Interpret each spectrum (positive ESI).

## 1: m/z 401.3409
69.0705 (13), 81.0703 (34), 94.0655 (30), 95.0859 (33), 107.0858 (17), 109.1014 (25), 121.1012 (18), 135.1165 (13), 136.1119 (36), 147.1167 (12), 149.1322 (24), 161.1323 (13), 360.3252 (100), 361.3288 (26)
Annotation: Ion formula C27H45O2+; adduct and structure open. (p = 0.99). It comes off at 3663 s.
Assigned peaks: 69.0705 C5H9+; 81.0703 C6H9+; 95.0859 C7H11+; 107.0858 C8H11+; 109.1014 C8H13+; 121.1012 C9H13+; 135.1165 C10H15+; 147.1167 C11H15+; 149.1322 C11H17+; 161.1323 C12H17+

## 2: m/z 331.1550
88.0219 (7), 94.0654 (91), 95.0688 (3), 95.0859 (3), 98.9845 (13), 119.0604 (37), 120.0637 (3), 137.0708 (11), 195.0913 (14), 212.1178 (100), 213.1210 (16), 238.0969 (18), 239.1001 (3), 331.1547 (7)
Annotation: Tentative composition C20H19N4O+. (p = 0.69). It comes off at 3664 s.
Assigned peaks: 94.0654 C6H8N+; 119.0604 C7H7N2+; 137.0708 C7H9N2O+; 195.0913 C13H11N2+; 212.1178 C13H14N3+; 238.0969 C14H12N3O+ (C6H7N lost); 331.1547 C20H19N4O+ precursor
Chance of each structure for C20H18N4O [M+H]+: 0.34 1-(N,N'-diphenylcarbamimidoyl)-3-phenylurea, O=C(NC(=Nc1ccccc1)Nc1ccccc1)Nc1ccccc1; 0.66 something else

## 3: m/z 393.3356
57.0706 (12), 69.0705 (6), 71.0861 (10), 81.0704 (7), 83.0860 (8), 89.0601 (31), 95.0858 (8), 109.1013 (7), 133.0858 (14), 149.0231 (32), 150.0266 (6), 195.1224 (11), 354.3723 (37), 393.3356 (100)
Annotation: Tentative composition C25H45O3+. The call may need more than this one scan. (p = 0.60). It comes off at 3665 s.
Assigned peaks: 57.0706 C4H9+; 69.0705 C5H9+; 71.0861 C5H11+; 81.0704 C6H9+; 83.0860 C6H11+; 95.0858 C7H11+; 109.1013 C8H13+; 393.3356 C25H45O3+ precursor

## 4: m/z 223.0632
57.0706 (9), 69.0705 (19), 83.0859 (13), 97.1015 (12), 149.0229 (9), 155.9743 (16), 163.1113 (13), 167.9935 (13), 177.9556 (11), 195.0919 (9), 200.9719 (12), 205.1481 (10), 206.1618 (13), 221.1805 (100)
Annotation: Fragments with one fitting formula: 97.1015 C7H13+, 83.0859 C6H11+. No formula scored well. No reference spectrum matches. It comes off at 3666 s.

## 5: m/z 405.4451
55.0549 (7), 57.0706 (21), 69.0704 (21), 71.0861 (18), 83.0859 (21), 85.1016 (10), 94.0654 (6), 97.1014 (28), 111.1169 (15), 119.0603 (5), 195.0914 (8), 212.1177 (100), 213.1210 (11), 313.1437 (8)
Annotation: Tentative composition C29H57+. Another ion of the same compound would help confirm this. (p = 0.89). It comes off at 3667 s.
Assigned peaks: 55.0549 C4H7+; 57.0706 C4H9+; 69.0704 C5H9+; 71.0861 C5H11+; 83.0859 C6H11+; 85.1016 C6H13+; 97.1014 C7H13+; 111.1169 C8H15+

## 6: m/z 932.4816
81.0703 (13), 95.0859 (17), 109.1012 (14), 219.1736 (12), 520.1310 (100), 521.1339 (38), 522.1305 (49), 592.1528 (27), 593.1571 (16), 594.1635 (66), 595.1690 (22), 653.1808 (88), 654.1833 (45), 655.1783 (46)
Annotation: Fragments with one fitting formula: 109.1012 C8H13+, 95.0859 C7H11+, 81.0703 C6H9+. No formula scored well. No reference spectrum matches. It comes off at 3668 s.

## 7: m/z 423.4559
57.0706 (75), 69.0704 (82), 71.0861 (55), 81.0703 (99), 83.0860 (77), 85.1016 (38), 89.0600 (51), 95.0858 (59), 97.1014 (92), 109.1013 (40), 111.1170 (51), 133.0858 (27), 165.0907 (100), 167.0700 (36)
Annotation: Ion C29H59O+, likely [M+H]+ of C29H58O; structure open. (p = 0.92). It comes off at 3669 s.
Assigned peaks: 57.0706 C4H9+; 69.0704 C5H9+; 71.0861 C5H11+; 81.0703 C6H9+; 83.0860 C6H11+; 85.1016 C6H13+; 95.0858 C7H11+; 97.1014 C7H13+; 109.1013 C8H13+; 111.1170 C8H15+

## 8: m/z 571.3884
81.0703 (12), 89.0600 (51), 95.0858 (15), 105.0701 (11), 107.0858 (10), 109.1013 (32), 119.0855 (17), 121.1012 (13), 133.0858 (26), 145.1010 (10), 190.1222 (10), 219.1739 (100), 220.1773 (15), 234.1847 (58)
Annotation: Fragments with one fitting formula: 145.1010 C11H13+, 133.0858 C6H13O3+, 121.1012 C9H13+, 119.0855 C9H11+, 109.1013 C8H13+, 107.0858 C8H11+, 105.0701 C8H9+, 95.0858 C7H11+, 89.0600 C4H9O2+, 81.0703 C6H9+. Commonly read as 133.0858 (polyethylene glycol unit), 89.0600 (polyethylene glycol unit), though other structures fit. No formula scored well. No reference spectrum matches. It comes off at 3670 s.

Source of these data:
Organism: Nelumbo nucifera
MS platform: Q Exactive
Study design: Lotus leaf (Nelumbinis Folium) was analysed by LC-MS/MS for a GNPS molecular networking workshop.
Material: leaf
Method: Q Exactive
Data set: Workshop molecular network
Tags: Lotus leaf (Nelumbinis Folium), GNPS
